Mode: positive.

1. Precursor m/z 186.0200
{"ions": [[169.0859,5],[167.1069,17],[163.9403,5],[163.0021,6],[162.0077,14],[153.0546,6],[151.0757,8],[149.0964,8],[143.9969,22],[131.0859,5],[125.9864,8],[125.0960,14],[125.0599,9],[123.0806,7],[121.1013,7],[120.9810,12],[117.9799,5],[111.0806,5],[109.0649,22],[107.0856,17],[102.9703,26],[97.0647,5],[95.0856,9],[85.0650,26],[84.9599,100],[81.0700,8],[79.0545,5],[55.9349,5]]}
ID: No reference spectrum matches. No formula scored well. RT = 1.2 min

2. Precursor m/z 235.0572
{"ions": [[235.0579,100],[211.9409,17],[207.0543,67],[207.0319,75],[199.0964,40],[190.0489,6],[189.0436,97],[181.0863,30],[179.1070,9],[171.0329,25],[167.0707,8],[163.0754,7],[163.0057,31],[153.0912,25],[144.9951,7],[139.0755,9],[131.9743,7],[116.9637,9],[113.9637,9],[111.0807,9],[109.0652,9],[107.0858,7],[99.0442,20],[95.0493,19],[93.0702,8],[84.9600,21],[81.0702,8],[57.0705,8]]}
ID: Tentative composition C10H12NaO5+. This scan alone may not settle the call. Some main peaks are unassigned, so the spectrum may be mixed. RT = 0.7 min

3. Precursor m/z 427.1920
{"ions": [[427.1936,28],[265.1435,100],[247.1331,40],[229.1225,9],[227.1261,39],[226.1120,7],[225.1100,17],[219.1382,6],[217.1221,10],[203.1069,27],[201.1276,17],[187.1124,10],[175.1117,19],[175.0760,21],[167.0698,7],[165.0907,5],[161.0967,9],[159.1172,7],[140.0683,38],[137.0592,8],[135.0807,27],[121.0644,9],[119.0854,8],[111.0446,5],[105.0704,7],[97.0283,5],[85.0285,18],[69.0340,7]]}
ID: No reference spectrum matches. No formula scored well. By mass alone: 159.1172 C12H15+, 119.0854 C9H11+, 111.0446 C6H7O2+, 105.0704 C8H9+, 85.0285 C4H5O2+, 69.0340 C4H5O+. RT = 1.6 min

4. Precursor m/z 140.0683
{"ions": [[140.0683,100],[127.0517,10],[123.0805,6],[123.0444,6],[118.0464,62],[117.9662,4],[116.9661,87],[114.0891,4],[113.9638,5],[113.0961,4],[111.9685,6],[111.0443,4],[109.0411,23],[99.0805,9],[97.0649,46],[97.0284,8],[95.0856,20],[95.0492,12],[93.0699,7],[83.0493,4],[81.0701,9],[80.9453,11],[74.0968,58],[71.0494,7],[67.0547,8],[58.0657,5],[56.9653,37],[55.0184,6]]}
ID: Tentative composition C5H11NNaO2+. The call may need more than this one scan. Some main peaks are unassigned, so the spectrum may be mixed. RT = 0.8 min

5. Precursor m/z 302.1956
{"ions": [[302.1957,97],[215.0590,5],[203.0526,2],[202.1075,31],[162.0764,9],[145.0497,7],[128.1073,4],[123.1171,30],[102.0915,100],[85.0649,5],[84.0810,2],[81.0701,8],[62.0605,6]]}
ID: [M+H]+ of C15H27NO5; a weak lead is CC1(C)CC(OC(=O)CCC(=O)O)CC(C)(C)N1CCO or something close to it. Estimated probability 0.51. RT = 0.6 min.
Fragment ions: m/z 302.1957 C15H28NO5+ precursor; m/z 202.1075 C9H16NO4+ (loss of C6H12O); m/z 162.0764 C6H12NO4+ (loss of C9H16O); m/z 145.0497 C6H9O4+ (loss of C9H19NO); m/z 128.1073 C7H14NO+ (loss of C8H14O4); m/z 123.1171 C9H15+ (loss of C6H13NO5); m/z 102.0915 C5H12NO+; m/z 85.0649 C5H9O+; m/z 81.0701 C6H9+; m/z 62.0605 C2H8NO+
Chance of each structure for C15H27NO5 [M+H]+: CC1(C)CC(O)CC(C)(C)N1CCOC(=O)CCC(=O)O, p=0.30; CC1(C)CC(OC(=O)CCC(=O)O)CC(C)(C)N1CCO, p=0.30; something else, p=0.40

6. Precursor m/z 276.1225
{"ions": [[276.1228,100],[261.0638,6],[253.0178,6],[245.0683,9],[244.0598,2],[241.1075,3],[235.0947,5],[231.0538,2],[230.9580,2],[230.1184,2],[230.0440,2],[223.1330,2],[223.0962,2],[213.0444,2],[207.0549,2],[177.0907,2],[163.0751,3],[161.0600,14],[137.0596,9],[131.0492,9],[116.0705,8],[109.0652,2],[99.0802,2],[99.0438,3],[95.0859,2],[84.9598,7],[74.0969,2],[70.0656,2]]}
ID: Tentative composition C15H18NO4+. Estimated probability 0.83. RT = 1.4 min.
Fragment ions: m/z 276.1228 C15H18NO4+ precursor; m/z 230.1184 C14H16NO2+ (loss of CH2O2); m/z 223.0962 C12H15O4+ (loss of C3H3N); m/z 177.0907 C11H13O2+ (loss of C4H5NO2); m/z 163.0751 C10H11O2+ (loss of C5H7NO2); m/z 161.0600 C10H9O2+ (loss of C5H9NO2); m/z 137.0596 C8H9O2+ (loss of C7H9NO2); m/z 131.0492 C9H7O+ (loss of C6H11NO3); m/z 116.0705 C5H10NO2+ (loss of C10H8O2); m/z 109.0652 C7H9O+ (loss of C8H9NO3); m/z 99.0802 C6H11O+ (loss of C9H7NO3); m/z 99.0438 C5H7O2+ (loss of C10H11NO2); m/z 95.0859 C7H11+ (loss of C8H7NO4); m/z 74.0969 C4H12N+; m/z 70.0656 C4H8N+

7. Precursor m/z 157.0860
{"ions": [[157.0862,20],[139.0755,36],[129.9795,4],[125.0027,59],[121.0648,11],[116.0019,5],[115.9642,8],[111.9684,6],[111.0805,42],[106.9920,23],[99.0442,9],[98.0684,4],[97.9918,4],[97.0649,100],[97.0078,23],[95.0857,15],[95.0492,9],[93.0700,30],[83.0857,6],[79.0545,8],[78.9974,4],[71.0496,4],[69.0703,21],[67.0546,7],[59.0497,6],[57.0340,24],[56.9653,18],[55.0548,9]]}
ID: Ion C8H13O3+, likely [M+H]+ of C8H12O3; structure open. Estimated probability 0.85. RT = 1.3 min.
Fragment ions: m/z 157.0862 C8H13O3+ precursor; m/z 139.0755 C8H11O2+ (loss of H2O); m/z 121.0648 C8H9O+ (loss of 2 H2O); m/z 111.0805 C7H11O+ (loss of CH2O2); m/z 99.0442 C5H7O2+ (loss of C3H6O); m/z 97.0649 C6H9O+ (loss of C2H4O2); m/z 95.0857 C7H11+ (loss of CH2O3); m/z 95.0492 C6H7O+ (loss of C2H6O2); m/z 93.0700 C7H9+ (loss of CH2O2 + H2O); m/z 83.0857 C6H11+ (loss of C2H2O3); m/z 79.0545 C6H7+ (loss of C2H6O3); m/z 71.0496 C4H7O+ (loss of C4H6O2); m/z 69.0703 C5H9+ (loss of C3H4O3); m/z 67.0546 C5H7+ (loss of C3H6O3); m/z 59.0497 C3H7O+ (loss of C5H6O2); m/z 57.0340 C3H5O+ (loss of C5H8O2); m/z 55.0548 C4H7+ (loss of C4H6O3)
Chance of each structure for C8H12O3 [M+H]+: 6-(2-oxopropyl)oxan-2-one, CC(=O)CC1CCCC(=O)O1, p=0.14; 5-butanoyloxolan-2-one, CCCC(=O)C1CCC(=O)O1, p=0.08; 3-(3-oxobutyl)oxolan-2-one, CC(=O)CCC1CCOC1=O, p=0.04; something else, p=0.74

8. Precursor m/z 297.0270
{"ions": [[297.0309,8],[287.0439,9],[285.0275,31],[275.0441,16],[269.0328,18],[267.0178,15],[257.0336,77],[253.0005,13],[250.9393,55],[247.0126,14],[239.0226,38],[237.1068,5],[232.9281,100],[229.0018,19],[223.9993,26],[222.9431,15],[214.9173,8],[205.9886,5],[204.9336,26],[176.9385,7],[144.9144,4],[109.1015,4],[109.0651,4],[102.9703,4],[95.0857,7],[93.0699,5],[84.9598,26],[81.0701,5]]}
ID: Reads as metal adduct ion. Estimated probability 0.55. RT = 0.8 min

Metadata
Sample origin: Homo sapiens
Instrument: Q Exactive
Sample metadata: material: nasal cavity; clinical group: healthy; extract: ethanol-water (9:1); method: C18 positive ESI, Q Exactive
Project: Amerindians UrbanizationGradient
